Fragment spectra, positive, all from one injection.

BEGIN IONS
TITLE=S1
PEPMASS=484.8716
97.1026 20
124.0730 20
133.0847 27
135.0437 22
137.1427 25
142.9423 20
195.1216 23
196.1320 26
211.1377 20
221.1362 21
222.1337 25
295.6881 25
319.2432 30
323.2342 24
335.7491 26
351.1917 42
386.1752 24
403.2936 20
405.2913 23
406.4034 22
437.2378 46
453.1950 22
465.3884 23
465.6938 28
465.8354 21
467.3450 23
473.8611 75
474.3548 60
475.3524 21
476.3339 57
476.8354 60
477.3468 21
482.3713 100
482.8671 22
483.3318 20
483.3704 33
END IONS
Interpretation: Reads as inorganic or metal-containing ion. A better scan would help confirm this. (p = 0.53). It comes off at 7.9 min.

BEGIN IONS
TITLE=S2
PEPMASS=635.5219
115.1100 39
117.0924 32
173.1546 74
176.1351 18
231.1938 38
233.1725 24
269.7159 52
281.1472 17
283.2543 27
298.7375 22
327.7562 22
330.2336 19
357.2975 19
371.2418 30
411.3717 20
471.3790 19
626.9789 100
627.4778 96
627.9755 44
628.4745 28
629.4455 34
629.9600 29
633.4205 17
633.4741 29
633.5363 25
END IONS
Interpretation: Ion formula probably C39H71O6+. A better scan would help confirm this. It comes off at 9.0 min.

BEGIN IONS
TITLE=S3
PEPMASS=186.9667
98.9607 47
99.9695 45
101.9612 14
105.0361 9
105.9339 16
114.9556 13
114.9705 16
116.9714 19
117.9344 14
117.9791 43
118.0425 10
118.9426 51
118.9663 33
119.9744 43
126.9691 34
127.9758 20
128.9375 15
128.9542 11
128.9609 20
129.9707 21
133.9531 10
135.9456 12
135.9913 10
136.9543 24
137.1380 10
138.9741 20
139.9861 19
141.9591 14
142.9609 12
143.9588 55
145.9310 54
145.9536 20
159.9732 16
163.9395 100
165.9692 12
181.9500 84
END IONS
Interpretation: Reads as inorganic or metal-containing ion. (p = 0.80). It comes off at 10.0 min.

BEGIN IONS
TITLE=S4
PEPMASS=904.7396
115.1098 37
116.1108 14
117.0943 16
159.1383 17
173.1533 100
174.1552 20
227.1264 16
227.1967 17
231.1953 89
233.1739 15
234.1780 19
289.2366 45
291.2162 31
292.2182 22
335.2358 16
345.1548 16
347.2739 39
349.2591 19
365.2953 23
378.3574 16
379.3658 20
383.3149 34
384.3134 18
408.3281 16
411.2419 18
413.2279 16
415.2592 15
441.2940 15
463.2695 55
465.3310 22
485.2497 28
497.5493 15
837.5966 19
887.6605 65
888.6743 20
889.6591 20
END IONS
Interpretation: Ion formula probably C58H98NO6+. (p = 0.61). It comes off at 7.9 min.
Fragment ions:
115.1098 C7H15O+
159.1383 C9H19O2+
173.1533 C10H21O2+
227.1264 C12H19O4+
227.1967 C14H27O2+
231.1953 C13H27O3+
233.1739 C12H25O4+
289.2366 C16H33O4+
291.2162 C15H31O5+
335.2358 C24H31O+
383.3149 C23H43O4+
415.2592 C29H35O2+
441.2940 C28H41O4+
465.3310 C31H45O3+

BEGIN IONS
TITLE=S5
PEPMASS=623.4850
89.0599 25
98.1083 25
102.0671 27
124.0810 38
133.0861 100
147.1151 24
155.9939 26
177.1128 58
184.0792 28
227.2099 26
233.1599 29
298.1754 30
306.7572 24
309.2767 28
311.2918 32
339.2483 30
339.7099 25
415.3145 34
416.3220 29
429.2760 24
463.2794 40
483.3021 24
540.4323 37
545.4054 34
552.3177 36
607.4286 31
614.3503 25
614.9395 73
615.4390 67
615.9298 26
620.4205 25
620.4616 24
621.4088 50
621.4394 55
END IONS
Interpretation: Ion formula probably C32H67N2O9+. This ion alone may not settle the call. It comes off at 7.7 min.

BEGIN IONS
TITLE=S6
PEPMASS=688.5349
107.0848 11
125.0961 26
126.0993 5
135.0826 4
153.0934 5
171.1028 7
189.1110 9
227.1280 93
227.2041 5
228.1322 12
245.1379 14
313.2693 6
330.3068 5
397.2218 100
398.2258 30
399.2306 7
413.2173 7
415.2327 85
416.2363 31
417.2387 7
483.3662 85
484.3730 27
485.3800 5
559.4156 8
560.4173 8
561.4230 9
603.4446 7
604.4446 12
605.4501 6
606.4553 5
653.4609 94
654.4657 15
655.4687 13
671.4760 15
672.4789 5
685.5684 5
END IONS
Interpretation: Ion formula probably C38H74NO9+. Much of the strong signal is not assigned to this ion. It comes off at 8.2 min.

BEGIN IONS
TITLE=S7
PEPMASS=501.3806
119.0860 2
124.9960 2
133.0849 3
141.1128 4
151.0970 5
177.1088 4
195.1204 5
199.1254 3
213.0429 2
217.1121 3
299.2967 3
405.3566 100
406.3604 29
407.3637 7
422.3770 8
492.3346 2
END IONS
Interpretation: Ion formula probably C28H53O7+. A better scan would help confirm this. (p = 0.57). It comes off at 8.0 min.
Fragment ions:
151.0970 C6H15O4+
195.1204 C8H19O5+
405.3566 C23H49O5+ (loss of C5H4O2)

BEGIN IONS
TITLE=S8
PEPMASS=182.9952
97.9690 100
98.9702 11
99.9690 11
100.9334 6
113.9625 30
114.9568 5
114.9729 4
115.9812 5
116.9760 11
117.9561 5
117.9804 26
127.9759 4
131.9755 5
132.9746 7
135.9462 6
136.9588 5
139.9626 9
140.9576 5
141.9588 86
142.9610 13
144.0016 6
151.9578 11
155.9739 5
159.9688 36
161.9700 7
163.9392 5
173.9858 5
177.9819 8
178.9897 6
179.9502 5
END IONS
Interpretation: Reads as inorganic or metal-containing ion. (p = 0.80). It comes off at 10.0 min.

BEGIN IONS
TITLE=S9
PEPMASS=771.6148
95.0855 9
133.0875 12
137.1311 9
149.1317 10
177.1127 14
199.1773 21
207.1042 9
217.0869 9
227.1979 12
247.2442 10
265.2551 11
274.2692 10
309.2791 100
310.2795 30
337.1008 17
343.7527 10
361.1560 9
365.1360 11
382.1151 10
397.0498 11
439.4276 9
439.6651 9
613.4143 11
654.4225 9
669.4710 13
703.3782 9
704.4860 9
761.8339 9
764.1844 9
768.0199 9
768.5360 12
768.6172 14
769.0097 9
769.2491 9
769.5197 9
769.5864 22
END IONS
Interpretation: Ion formula probably C48H83O7+. It comes off at 9.3 min.

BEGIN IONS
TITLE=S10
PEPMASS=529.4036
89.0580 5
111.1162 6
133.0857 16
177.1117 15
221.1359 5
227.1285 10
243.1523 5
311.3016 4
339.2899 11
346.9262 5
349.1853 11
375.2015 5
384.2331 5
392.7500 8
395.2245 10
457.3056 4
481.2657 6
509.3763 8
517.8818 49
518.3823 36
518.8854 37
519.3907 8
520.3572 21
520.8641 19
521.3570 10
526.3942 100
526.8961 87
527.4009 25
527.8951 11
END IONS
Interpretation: Ion formula probably C28H58NaO7+. This ion alone may not settle the call. Much of the strong signal is not assigned to this ion. It comes off at 7.8 min.

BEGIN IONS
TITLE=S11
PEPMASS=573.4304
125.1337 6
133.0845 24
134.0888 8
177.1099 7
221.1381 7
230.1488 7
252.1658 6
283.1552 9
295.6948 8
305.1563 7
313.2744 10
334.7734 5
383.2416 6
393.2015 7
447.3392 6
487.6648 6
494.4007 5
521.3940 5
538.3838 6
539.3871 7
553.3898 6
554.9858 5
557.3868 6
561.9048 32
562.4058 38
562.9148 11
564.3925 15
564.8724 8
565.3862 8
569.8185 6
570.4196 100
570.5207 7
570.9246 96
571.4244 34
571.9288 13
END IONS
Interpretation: Ion formula probably C30H62NaO8+. This ion alone may not settle the call. Much of the strong signal is not assigned to this ion. It comes off at 7.8 min.

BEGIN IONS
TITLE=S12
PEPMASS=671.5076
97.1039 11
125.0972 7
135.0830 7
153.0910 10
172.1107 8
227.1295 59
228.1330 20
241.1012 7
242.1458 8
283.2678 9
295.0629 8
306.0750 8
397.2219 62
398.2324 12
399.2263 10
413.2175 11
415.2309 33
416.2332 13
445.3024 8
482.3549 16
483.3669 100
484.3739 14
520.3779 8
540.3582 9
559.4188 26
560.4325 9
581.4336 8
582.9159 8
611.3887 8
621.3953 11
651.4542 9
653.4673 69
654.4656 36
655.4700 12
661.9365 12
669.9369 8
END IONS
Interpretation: Ion formula probably C38H71O9+. It comes off at 8.2 min.

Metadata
Source: Homo sapiens
MS platform: maXis
Material: skin swab
Title: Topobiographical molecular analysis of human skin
